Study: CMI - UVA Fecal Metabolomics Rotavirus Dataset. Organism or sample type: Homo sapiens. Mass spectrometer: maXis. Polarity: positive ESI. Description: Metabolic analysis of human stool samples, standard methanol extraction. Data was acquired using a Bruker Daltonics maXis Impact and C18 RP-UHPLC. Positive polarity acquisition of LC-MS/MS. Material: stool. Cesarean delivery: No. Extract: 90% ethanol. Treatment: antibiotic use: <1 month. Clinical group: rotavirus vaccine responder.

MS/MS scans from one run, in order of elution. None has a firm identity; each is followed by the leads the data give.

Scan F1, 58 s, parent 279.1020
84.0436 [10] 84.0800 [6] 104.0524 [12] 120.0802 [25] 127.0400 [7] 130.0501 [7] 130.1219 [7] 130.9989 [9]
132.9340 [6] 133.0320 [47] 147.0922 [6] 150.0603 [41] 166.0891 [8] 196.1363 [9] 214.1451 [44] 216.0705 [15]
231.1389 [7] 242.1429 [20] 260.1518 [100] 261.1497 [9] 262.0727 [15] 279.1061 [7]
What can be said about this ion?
Composition C10H19N2O5S+; not identified further. A better scan would help confirm this. Much of the strong signal is not assigned to this ion.

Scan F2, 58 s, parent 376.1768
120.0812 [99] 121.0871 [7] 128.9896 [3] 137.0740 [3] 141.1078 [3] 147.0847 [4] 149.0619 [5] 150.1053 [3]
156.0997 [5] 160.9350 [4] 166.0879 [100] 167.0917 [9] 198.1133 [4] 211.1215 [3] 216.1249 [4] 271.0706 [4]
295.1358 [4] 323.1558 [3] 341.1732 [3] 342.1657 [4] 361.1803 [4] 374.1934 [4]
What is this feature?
Tentative composition C20H26NO6+. A better scan would help confirm this.

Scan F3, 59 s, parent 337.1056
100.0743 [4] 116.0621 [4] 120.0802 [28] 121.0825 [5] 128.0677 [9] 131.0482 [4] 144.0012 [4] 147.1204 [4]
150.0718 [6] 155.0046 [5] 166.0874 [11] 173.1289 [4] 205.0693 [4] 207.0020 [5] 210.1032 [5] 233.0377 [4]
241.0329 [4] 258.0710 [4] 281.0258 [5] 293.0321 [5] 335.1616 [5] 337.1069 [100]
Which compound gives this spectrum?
Low-mass fragments fit 173.1289 C8H17N2O2+, 120.0802 C8H10N+.

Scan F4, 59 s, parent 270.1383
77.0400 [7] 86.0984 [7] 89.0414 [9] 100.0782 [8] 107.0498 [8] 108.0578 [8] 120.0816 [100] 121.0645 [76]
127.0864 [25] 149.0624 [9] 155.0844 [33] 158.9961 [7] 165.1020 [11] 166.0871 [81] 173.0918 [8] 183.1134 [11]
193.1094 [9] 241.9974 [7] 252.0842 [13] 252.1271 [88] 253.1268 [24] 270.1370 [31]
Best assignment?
Precursor loses H2O to 252.1271. Low-mass fragments fit 127.0864 C6H11N2O+, 107.0498 C7H7O+.

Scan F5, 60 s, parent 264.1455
86.0977 [20] 87.0325 [7] 100.0757 [17][C5H10NO+] 107.0472 [8] 108.0508 [6] 116.0752 [7] 120.0816 [90][C8H10N+] 121.0795 [9]
131.0592 [14] 145.0759 [6] 148.0727 [6] 150.0942 [8] 166.0861 [93][C9H12NO2+ (loss of C2H10O4)] 182.1150 [14] 183.1238 [10] 200.1290 [60][C10H18NO3+ (loss of CH2O2 + H2O)]
218.1385 [24][C10H20NO4+ (loss of CH2O2)] 228.1243 [31] 229.1222 [7] 238.0191 [9] 246.1340 [100][C11H20NO5+ (loss of H2O)] 247.1388 [19]
What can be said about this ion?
C11H22NO6+; most likely C11H21NO6 as [M+H]+. No structure assigned. Class: Carboxylic acids and derivatives.

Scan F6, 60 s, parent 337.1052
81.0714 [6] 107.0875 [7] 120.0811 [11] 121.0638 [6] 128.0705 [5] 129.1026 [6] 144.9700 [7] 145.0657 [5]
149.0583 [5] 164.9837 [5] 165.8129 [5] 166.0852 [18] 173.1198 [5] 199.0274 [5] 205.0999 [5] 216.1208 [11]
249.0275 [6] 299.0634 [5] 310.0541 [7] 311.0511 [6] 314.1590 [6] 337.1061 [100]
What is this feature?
Low-mass fragments fit 129.1026 C6H13N2O+, 128.0705 C6H10NO2+, 120.0811 C8H10N+.

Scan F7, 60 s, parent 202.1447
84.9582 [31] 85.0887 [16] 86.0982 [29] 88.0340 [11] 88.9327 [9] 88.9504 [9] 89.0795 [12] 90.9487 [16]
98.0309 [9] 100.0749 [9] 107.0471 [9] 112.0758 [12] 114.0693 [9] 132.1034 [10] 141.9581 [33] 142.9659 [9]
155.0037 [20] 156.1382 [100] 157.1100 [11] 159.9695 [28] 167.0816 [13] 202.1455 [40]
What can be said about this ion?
Composition C10H20NO3+; not identified further.

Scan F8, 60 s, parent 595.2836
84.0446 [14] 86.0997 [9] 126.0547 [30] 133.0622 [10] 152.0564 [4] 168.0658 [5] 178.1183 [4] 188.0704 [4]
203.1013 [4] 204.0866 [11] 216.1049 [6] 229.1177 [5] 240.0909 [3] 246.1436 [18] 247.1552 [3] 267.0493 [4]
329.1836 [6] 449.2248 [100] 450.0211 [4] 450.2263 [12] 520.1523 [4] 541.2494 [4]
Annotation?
Precursor loses C6H10O4 to 449.2248. Low-mass fragments fit 168.0658 C8H10NO3+, 84.0446 C4H6NO+.

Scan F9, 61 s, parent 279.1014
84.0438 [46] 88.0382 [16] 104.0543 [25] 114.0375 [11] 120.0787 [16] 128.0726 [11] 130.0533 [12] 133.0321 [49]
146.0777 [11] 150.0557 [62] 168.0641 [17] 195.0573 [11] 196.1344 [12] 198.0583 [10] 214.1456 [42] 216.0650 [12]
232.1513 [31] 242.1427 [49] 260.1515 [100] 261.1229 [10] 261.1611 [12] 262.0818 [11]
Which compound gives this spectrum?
Composition C10H19N2O5S+; not identified further.

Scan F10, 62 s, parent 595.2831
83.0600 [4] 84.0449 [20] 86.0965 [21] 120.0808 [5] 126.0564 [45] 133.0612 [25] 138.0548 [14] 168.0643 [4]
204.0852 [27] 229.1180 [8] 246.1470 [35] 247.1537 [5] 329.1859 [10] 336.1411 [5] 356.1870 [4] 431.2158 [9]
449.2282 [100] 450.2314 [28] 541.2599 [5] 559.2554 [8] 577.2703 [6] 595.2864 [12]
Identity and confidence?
Low-mass fragments fit 138.0548 C7H8NO2+, 120.0808 C8H10N+, 86.0965 C5H12N+, 84.0449 C4H6NO+.

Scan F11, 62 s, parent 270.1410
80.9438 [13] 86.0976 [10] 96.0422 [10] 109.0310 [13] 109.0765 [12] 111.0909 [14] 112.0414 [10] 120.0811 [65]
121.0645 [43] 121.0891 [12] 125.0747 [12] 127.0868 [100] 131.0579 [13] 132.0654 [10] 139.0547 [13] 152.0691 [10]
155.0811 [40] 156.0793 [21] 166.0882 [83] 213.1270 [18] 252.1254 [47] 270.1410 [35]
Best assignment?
Low-mass fragments fit 132.0654 C5H10NO3+, 127.0868 C6H11N2O+.

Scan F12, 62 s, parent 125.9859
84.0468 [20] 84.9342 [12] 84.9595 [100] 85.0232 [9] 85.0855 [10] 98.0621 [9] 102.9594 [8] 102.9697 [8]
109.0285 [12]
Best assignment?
Probably not a sample metabolite as such: calcium adduct ion, CaC3H4NO2+.

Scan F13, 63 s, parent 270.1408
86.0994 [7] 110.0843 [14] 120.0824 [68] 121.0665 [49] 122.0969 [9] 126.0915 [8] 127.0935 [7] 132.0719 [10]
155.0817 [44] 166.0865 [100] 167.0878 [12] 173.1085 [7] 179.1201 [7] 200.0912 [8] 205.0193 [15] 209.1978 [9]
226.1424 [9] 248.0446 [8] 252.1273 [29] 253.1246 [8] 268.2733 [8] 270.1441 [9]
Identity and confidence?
Low-mass fragments fit 126.0915 C7H12NO+.

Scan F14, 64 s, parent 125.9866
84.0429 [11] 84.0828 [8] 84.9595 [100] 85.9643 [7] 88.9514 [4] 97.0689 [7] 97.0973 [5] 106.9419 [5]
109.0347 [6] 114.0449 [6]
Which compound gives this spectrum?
Reads as inorganic or metal-containing ion.

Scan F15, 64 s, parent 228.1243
84.9574 [8] 95.0626 [8] 103.0518 [8] 105.0331 [67][C7H5O+ benzoyl] 109.0643 [9][C7H9O+] 113.9622 [9] 125.0850 [10] 131.0586 [8]
135.9727 [10] 137.0584 [17] 141.1028 [20] 149.0608 [100][C9H9O2+ (loss of C2H9NO2)] 150.0610 [10] 152.0984 [9] 152.1205 [11] 167.0891 [14]
178.0672 [11] 182.0845 [12] 191.1126 [8] 200.0483 [9] 211.1142 [13] 218.0308 [9]
Identity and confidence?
[M+NH4]+ of C11H14O4, probably 2-(2-Hydroxyethoxy)ethyl benzoate, O=C(OCCOCCO)c1ccccc1. Class: Benzene and substituted derivatives. A better scan would help confirm this.
Possible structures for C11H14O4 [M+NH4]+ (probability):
  0.76 2-(2-Hydroxyethoxy)ethyl benzoate, O=C(OCCOCCO)c1ccccc1
  0.24 not listed

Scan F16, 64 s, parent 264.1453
80.0502 [7][C5H6N+] 86.0949 [11] 87.0477 [5] 97.0676 [6] 100.0757 [18][C5H10NO+] 103.0516 [5] 108.0425 [5] 114.0525 [5]
118.9431 [6] 120.0811 [100][C8H10N+] 121.0867 [6] 145.0754 [7] 149.0588 [8] 166.0883 [50] 184.0972 [5][C9H14NO3+ (loss of C2H8O3)] 200.1317 [10]
218.1418 [5] 219.1426 [7] 228.1161 [7] 246.1369 [39] 247.1398 [5] 248.1199 [11]
What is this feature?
Composition C11H22NO6+; not identified further. A better scan would help confirm this.

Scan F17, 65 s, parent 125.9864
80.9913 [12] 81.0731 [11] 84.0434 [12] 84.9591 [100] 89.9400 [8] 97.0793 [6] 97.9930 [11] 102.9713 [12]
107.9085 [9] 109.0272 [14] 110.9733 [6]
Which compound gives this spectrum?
Reads as inorganic or metal-containing ion.

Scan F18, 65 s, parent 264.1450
77.0351 [4] 84.0816 [4][C5H10N+] 86.0953 [4] 87.1000 [4] 100.0757 [22][C5H10NO+] 110.0586 [4] 118.0879 [5] 119.0739 [3]
120.0507 [4] 120.0804 [93][C8H10N+] 121.0855 [5] 131.0496 [9][C9H7O+] 163.0285 [4] 165.0998 [4] 166.0868 [100][C9H12NO2+ (loss of C2H10O4)] 167.0928 [8]
167.2000 [4] 174.1115 [8] 200.1302 [19] 218.1354 [8] 246.1385 [14] 247.1247 [4]
Annotation?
Composition C11H22NO6+; not identified further. A better scan would help confirm this.

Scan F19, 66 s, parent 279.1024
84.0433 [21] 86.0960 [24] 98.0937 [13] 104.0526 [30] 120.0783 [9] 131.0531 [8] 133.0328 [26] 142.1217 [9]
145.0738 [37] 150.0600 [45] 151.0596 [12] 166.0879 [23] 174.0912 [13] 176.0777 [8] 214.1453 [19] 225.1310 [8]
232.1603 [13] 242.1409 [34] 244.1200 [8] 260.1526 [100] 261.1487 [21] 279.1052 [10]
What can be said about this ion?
Tentative composition C10H19N2O5S+. A better scan would help confirm this. Much of the strong signal is not assigned to this ion.

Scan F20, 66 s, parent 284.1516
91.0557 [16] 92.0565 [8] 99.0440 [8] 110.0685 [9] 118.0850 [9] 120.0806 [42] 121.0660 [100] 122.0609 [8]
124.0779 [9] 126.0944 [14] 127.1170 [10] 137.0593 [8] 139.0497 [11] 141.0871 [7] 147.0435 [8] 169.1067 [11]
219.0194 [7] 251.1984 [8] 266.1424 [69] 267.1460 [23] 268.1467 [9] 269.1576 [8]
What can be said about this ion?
Low-mass fragments fit 120.0806 C8H10N+.

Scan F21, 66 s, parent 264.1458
99.0443 [5][C5H7O2+] 100.0760 [31][C5H10NO+] 108.0482 [4] 117.1083 [4] 120.0811 [100][C8H10N+] 121.0850 [11] 130.8359 [4] 131.0573 [14]
132.0796 [4] 148.0756 [4][C9H10NO+] 156.8699 [5] 158.0560 [4] 165.9191 [6] 166.0874 [82] 167.0878 [18] 171.0174 [4]
185.1337 [4] 189.0666 [5] 200.1277 [15][C10H18NO3+ (loss of CH2O2 + H2O)] 202.1118 [4] 218.1373 [11] 246.1349 [14]
What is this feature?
Composition C11H22NO6+; not identified further. A better scan would help confirm this.

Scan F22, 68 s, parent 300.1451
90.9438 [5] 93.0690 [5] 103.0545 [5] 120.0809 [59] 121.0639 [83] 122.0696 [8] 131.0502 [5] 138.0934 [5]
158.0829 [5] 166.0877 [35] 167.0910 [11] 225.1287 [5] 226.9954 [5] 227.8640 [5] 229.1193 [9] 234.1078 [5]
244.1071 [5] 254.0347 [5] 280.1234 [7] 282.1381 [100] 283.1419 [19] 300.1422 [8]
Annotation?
C14H22NO6+; most likely C14H21NO6 as [M+H]+. No structure assigned.
